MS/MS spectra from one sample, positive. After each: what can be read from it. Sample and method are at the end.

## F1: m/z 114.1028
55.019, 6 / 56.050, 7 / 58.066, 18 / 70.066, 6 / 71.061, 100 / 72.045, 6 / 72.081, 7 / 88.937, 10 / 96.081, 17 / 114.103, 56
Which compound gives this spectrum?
Likely formula C5H11N3 ([M+H]+, ion C5H12N3+). Retention time: 314 s.
Peaks: 114.103: C5H12N3+ precursor | 72.081: C4H10N+ | 71.061: C3H7N2+ | 70.066: C4H8N+ | 58.066: C3H8N+ | 56.050: C3H6N+

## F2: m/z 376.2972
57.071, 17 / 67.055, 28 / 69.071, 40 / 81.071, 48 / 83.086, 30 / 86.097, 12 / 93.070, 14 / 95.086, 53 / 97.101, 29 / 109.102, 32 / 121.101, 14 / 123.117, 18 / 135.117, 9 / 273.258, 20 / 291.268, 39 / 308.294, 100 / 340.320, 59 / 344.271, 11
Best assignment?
Ion formula probably C22H43KNO+. This ion alone may not settle the call. Retention time: 311 s.
Peaks: 291.268: C20H35O+ | 273.258: C20H33+ | 135.117: C10H15+ | 123.117: C9H15+ | 121.101: C9H13+ | 109.102: C8H13+ | 97.101: C7H13+ | 95.086: C7H11+ | 93.070: C7H9+ | 86.097: C5H12N+ | 83.086: C6H11+ | 81.071: C6H9+ | 69.071: C5H9+ | 67.055: C5H7+ | 57.071: C4H9+

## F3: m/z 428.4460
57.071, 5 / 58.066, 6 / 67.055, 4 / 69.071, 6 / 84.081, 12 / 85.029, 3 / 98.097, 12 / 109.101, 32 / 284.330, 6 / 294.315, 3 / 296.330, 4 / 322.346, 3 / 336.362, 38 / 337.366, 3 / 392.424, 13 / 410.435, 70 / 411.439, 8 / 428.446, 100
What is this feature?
Likely formula C27H57NO2 ([M+H]+, ion C27H58NO2+). Retention time: 316 s.

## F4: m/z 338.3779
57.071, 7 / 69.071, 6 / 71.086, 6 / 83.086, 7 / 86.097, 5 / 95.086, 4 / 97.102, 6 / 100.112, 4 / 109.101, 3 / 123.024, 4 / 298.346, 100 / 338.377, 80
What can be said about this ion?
Composition C23H48N+; not identified further. Retention time: 313 s.

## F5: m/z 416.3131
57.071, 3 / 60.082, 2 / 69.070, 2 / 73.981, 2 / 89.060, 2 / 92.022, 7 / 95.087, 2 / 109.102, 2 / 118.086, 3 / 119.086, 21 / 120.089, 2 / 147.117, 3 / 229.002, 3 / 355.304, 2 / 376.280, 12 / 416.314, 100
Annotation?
Tentatively the lipid FA 18:2 amide of leucine (C24H43NO3, [M+Na]+). This ion alone may not settle the call. Retention time: 314 s.
Peaks: 416.314: C24H43NNaO3+ precursor | 147.117: C11H15+ | 119.086: C9H11+ | 118.086: C5H12NO2+ | 109.102: C8H13+ | 95.087: C7H11+ | 69.070: C5H9+ | 60.082: C3H10N+ | 57.071: C4H9+

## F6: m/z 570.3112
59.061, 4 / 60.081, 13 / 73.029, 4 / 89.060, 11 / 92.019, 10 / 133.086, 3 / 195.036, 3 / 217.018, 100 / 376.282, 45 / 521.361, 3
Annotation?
Fragments with one fitting formula: 89.060 C4H9O2+, 60.081 C3H10N+. Retention time: 318 s.

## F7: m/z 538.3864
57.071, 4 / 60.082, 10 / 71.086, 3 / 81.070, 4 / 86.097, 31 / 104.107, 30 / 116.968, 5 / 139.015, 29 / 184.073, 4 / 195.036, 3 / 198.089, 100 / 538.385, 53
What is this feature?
Likely formula C27H56NO7P ([M+H]+, ion C27H57NO7P+). Likely class: Glycerophospholipids. Retention time: 312 s.
Chance of each structure: CCCCCCCCCCCCCCCCOCC(COP(=O)(OC)OCC[N+](C)(C)C)OC(C)=O as [M]+ 0.12 | CCCCCCCCCCCCCCCCCC(=O)OCC(O)COP(=O)([O-])OCCC[N+](C)(C)C as [M+H]+ 0.05 | CCCCCCCCCCCCCCCCCC(=O)OCC(COP(=O)(O)OCC[N+](C)(C)C)OC as [M+H]+ 0.03 | other 0.80
Peaks: 538.385: C27H57NO7P+ precursor | 198.089: C6H17NO4P+ | 139.015: C3H8O4P+ | 104.107: C5H14NO+ | 86.097: C5H12N+ | 60.082: C3H10N+

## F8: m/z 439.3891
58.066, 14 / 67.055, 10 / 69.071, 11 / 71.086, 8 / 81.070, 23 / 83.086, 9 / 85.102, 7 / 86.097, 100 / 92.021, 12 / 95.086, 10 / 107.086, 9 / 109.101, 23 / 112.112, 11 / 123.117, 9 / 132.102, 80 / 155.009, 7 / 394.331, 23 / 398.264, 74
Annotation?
Probably FA 20:2 amide of leucine, C26H47NO3, as [M+NH4]+. Retention time: 314 s.
Peaks: 132.102: C6H14NO2+ | 123.117: C9H15+ | 112.112: C7H14N+ | 109.101: C8H13+ | 107.086: C8H11+ | 95.086: C7H11+ | 86.097: C5H12N+ | 85.102: C6H13+ | 83.086: C6H11+ | 81.070: C6H9+ | 71.086: C5H11+ | 69.071: C5H9+ | 67.055: C5H7+ | 58.066: C3H8N+

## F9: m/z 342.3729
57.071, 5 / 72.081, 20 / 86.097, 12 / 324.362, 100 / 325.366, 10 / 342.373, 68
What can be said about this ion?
Likely formula C22H47NO ([M+H]+, ion C22H48NO+). Retention time: 316 s.

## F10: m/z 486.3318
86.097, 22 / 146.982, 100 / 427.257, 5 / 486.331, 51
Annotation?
Likely formula C24H50NO5P ([M+Na]+, ion C24H50NNaO5P+). Retention time: 314 s.
Peaks: 486.331: C24H50NNaO5P+ precursor | 146.982: C2H5NaO4P+ | 86.097: C5H12N+

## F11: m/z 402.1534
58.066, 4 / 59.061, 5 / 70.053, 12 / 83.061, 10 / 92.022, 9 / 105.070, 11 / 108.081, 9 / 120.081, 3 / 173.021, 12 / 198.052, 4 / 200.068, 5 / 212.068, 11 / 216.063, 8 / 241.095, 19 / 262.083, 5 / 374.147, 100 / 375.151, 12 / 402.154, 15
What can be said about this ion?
Fragments with one fitting formula: 108.081 C7H10N+, 105.070 C8H9+, 83.061 C4H7N2+. Retention time: 316 s.

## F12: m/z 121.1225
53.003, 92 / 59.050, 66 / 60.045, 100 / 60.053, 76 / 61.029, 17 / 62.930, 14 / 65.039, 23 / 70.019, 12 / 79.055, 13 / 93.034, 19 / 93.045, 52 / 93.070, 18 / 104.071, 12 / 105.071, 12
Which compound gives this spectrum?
Unknown. Retention time: 319 s.

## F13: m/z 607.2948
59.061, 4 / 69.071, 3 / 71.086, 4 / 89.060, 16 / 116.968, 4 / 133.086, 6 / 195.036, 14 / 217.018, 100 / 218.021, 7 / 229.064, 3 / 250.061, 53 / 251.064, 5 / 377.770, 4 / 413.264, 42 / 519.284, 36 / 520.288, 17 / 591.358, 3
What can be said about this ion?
Fragments with one fitting formula: 133.086 C6H13O3+, 89.060 C4H9O2+. Commonly read as 89.060 (polyethylene glycol unit), though other structures fit. Retention time: 318 s.

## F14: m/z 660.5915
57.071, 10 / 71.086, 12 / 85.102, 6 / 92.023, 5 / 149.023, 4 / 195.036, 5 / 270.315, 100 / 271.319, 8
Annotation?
Ion formula probably C42H78NO4+. Retention time: 318 s.

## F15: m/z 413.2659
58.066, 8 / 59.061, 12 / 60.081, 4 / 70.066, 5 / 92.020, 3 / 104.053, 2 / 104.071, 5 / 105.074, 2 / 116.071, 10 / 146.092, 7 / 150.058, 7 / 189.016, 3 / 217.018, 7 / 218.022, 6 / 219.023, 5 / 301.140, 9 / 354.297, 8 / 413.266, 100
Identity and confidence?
Fragments with one fitting formula: 146.092 C5H12N3O2+, 116.071 C5H10NO2+, 104.071 C4H10NO2+, 70.066 C4H8N+, 60.081 C3H10N+. Commonly read as 70.066 (proline immonium), though other structures fit. Retention time: 312 s.

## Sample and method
Organism: Homo sapiens
MS platform: Q-Exactive MS
Study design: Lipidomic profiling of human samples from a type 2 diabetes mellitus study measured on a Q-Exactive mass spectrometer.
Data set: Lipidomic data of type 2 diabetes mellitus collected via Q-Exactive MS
